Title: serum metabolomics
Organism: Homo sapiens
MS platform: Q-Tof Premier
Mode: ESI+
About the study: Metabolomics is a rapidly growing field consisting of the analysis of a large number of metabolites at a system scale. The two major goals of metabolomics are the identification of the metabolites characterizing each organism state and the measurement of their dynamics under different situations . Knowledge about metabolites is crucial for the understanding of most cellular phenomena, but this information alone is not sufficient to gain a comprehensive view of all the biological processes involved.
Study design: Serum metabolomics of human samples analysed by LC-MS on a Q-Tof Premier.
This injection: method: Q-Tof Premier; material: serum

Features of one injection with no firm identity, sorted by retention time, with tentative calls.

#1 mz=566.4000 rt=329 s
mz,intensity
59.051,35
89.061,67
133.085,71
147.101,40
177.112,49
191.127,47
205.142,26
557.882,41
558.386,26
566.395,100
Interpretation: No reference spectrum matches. No confident formula. Low-mass fragments fit 89.061 C4H9O2+.

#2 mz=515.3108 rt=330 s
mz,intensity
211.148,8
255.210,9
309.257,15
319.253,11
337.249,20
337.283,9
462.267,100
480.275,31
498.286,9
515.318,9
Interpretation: Best ion formula, uncertain: C29H43N2O6+. Confidence 0.52.

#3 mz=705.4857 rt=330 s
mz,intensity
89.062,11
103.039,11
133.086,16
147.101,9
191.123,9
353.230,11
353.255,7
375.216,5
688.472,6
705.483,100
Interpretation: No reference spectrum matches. No confident formula. Low-mass fragments fit 103.039 C4H7O3+.

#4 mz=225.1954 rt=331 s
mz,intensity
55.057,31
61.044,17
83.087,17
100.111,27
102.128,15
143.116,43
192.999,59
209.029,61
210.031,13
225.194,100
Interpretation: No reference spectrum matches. No confident formula. Low-mass fragments fit 102.128 C6H16N+.

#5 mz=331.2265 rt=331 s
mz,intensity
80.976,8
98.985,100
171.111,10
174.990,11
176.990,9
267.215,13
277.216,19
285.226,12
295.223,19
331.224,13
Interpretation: Best ion formula, uncertain: C21H31O3+. Much of the strong signal is not assigned to this ion.

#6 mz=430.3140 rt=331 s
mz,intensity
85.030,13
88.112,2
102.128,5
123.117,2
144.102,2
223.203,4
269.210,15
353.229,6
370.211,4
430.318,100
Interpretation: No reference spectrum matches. No confident formula. Low-mass fragments fit 102.128 C6H16N+, 88.112 C5H14N+.

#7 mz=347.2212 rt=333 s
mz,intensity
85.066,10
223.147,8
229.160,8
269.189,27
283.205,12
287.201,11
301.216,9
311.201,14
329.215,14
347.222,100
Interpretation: Fragment formulas: 329.215 C21H29O3+, 311.201 C21H27O2+, 269.189 C19H25O+. C21H31O4+; most likely C21H30O4 as [M+H]+. No structure assigned. Confidence 0.82.

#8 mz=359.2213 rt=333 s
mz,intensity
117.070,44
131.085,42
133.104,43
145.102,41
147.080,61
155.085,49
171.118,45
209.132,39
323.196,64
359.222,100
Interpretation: Assigned ions: 209.132 C16H17+, 171.118 C13H15+, 145.102 C11H13+, 131.085 C10H11+, 117.070 C9H9+. C22H31O4+; most likely C22H30O4 as [M+H]+. No structure assigned.

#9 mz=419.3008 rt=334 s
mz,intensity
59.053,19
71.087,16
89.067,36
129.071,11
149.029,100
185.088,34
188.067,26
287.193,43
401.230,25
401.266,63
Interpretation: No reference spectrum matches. No confident formula. Low-mass fragments fit 129.071 C10H9+, 71.087 C5H11+.

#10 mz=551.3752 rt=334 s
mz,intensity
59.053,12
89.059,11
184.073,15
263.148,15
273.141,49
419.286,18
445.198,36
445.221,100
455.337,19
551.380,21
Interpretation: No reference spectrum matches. No confident formula. Low-mass fragments fit 89.059 C4H9O2+.

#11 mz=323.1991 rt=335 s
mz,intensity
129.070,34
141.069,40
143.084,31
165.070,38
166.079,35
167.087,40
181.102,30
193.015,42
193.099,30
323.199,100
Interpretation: Best ion formula, uncertain: C22H27O2+.

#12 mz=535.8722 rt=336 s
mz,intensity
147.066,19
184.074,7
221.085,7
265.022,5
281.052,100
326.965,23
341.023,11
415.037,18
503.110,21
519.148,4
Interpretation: Reads as siloxane background ion. Confidence 0.95.

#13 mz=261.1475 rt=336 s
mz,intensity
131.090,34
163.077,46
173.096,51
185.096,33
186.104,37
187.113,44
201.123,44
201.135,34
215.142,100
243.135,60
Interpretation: Main product ions: 187.113 C13H15O+, 185.096 C13H13O+, 173.096 C12H13O+, 163.077 C10H11O2+. The ion is C16H21O3+. Confidence 0.98.

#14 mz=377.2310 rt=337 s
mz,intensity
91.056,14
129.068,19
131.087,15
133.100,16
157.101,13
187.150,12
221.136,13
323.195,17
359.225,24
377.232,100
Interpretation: C22H33O5+; most likely C22H32O5 as [M+H]+. No structure assigned. Class: Fatty Acyls. Confidence 0.76.

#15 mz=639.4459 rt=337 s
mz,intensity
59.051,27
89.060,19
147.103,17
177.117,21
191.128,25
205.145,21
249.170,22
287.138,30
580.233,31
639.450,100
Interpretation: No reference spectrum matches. No confident formula. Low-mass fragments fit 89.060 C4H9O2+.
